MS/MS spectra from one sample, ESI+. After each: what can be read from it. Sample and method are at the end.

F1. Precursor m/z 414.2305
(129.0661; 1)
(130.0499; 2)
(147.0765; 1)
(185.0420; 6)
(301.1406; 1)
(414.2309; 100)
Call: By mass alone: 147.0765 C5H11N2O3+, 130.0499 C5H8NO3+, 129.0661 C5H9N2O2+. No confident formula. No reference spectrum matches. Eluted at 7.0 min.

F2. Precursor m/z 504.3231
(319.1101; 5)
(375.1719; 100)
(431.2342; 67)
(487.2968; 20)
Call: Ion formula probably C29H47NO4P+. Eluted at 6.4 min.
Fragment ions: 319.1101: C17H20O4P+; 375.1719: C21H28O4P+; 431.2342: C25H36O4P+ loss of C4H11N; 487.2968: C29H44O4P+ loss of NH3
Ranked candidates for C29H43O4P [M+NH4]+: CC(C)(C)c1cc2c(c(C(C)(C)C)c1)OP(=O)(O)Oc1c(cc(C(C)(C)C)cc1C(C)(C)C)C2 0.47; none of these 0.53

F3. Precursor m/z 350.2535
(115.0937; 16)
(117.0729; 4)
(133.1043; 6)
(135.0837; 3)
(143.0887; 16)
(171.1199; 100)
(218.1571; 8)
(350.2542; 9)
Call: Ranked ion formulas (unconfirmed): C18H40NOS2+, score 0.17. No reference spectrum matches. Eluted at 6.8 min.

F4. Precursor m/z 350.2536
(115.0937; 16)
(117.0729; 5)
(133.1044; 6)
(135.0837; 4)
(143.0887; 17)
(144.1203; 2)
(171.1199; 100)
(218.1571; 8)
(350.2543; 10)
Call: Ranked ion formulas (unconfirmed): C18H40NOS2+, score 0.09. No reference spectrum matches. Eluted at 7.1 min.

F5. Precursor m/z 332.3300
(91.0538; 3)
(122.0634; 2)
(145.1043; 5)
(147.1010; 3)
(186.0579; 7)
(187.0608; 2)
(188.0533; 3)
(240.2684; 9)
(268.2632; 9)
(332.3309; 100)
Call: The ion is C23H42N+. Eluted at 7.0 min.

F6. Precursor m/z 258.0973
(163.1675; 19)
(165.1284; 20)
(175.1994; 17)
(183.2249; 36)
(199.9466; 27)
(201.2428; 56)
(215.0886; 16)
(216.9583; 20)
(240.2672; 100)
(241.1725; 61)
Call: No confident formula. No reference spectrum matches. Eluted at 6.8 min.

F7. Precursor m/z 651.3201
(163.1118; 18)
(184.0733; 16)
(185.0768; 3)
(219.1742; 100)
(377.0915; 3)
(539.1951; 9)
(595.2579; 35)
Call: Neutral losses: C4H8 to 595.2579. By mass alone: 163.1118 C11H15O+. No confident formula. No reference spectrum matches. Eluted at 7.3 min.

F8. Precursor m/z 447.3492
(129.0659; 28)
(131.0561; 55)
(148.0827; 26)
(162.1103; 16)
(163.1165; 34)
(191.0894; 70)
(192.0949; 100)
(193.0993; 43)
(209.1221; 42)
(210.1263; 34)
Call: By mass alone: 129.0659 C5H9N2O2+. No confident formula. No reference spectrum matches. Eluted at 7.1 min.

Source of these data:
Acquired on: LTQ Velos ETD
Method: lipidomics LC-MS/MS positive mode
Run type: pooled QC
Study: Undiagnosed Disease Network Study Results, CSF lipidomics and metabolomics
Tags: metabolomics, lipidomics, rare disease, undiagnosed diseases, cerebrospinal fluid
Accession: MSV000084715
